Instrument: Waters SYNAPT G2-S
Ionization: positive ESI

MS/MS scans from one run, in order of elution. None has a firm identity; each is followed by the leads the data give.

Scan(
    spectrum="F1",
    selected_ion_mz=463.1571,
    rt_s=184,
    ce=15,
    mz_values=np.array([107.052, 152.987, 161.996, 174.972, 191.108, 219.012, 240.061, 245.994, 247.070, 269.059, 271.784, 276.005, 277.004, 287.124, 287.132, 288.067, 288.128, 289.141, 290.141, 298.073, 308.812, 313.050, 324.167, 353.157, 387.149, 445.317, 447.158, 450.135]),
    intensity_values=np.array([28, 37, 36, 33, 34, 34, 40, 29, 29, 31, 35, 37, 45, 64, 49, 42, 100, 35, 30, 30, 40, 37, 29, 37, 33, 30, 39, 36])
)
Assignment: Ion formula C21H28NaO10+; adduct and structure open. A better scan would help confirm this. Much of the strong signal is not assigned to this ion.

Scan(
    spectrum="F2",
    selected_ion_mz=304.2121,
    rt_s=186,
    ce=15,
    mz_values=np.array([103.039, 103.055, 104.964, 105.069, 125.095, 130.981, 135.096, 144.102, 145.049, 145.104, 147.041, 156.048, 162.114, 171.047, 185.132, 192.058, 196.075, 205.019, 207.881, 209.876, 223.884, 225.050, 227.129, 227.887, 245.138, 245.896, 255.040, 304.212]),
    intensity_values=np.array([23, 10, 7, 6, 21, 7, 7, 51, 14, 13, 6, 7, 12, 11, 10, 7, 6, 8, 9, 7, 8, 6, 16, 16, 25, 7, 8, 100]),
    label=["C4H7O3+", "C8H7+", "", "C8H9+", "C8H13O+", "", "", "C7H14NO2+", "C6H9O4+", "", "", "", "C7H16NO3+", "", "C14H17+", "", "", "", "", "", "", "", "C12H19O4+ (loss of C3H11NO)", "", "C12H21O5+ (loss of C3H9N)", "", "", "precursor"]
)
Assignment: A weak lead: CAR 8:0;O, C15H29NO5, [M+H]+. A better scan would help confirm this.

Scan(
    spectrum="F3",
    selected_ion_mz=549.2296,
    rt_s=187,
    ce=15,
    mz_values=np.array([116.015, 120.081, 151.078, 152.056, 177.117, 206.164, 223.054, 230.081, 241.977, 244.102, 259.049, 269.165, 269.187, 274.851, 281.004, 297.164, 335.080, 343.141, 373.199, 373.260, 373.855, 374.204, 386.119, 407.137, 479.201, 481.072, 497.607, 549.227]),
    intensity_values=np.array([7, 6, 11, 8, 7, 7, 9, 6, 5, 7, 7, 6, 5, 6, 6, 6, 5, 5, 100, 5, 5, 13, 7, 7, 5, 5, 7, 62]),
    label=["", "", "", "", "", "", "", "", "", "", "", "", "C17H26NaO+", "", "", "", "", "C16H23O8+", "C20H30NaO5+", "", "", "", "", "C20H23O9+", "", "", "", "precursor"]
)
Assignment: Ion formula probably C26H38NaO11+. A better scan would help confirm this.

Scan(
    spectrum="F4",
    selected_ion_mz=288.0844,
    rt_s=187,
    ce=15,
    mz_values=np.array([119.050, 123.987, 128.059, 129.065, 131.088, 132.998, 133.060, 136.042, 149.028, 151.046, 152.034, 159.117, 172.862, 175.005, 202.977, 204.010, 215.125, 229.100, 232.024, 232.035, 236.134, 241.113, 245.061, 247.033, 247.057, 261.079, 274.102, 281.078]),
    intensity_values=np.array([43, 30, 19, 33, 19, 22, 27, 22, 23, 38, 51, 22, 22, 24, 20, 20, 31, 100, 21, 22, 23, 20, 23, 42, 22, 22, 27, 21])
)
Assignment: Unknown.

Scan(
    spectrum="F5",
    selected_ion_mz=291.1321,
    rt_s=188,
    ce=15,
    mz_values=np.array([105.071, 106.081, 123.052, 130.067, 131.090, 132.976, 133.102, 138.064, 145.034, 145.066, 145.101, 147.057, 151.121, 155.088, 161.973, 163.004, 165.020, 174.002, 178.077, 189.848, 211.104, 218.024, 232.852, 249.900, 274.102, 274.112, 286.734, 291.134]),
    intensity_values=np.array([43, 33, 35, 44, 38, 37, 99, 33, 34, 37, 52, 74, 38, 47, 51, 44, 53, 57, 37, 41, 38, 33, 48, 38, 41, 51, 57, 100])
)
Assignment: Ion formula probably C15H19N2O4+. This spectrum alone may not be enough to confirm it. Much of the strong signal is not assigned to this ion.

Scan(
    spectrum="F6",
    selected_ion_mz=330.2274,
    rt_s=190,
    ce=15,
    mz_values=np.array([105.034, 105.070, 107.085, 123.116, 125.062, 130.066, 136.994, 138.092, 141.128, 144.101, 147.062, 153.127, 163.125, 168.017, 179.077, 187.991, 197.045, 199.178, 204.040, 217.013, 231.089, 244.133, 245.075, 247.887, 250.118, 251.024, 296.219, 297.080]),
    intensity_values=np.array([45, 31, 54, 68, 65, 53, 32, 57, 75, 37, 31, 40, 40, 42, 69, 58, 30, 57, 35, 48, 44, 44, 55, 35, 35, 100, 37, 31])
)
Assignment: Ion formula probably C17H32NO5+. Much of the strong signal is not assigned to this ion.

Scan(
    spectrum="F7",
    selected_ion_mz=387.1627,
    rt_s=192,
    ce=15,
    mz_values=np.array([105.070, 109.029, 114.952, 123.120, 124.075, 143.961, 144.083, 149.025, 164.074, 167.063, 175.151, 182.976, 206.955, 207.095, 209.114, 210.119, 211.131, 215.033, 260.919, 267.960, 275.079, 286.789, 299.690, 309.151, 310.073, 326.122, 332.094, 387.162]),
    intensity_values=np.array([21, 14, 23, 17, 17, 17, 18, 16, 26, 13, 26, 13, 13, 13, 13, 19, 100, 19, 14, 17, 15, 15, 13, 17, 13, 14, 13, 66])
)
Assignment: Ion formula C16H28NaO9+; adduct and structure open. A better scan would help confirm this. Much of the strong signal is not assigned to this ion.

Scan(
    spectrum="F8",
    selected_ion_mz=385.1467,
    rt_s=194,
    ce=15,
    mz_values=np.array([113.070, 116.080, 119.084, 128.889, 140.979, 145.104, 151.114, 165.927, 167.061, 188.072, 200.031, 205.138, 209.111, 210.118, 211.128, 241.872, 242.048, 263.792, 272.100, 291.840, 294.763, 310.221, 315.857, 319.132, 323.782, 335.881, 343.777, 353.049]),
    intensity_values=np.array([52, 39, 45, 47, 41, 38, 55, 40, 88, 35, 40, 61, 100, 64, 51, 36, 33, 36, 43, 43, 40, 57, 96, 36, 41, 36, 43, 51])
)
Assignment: Ion formula probably C16H26NaO9+. This ion alone may not settle the call. Much of the strong signal is not assigned to this ion.
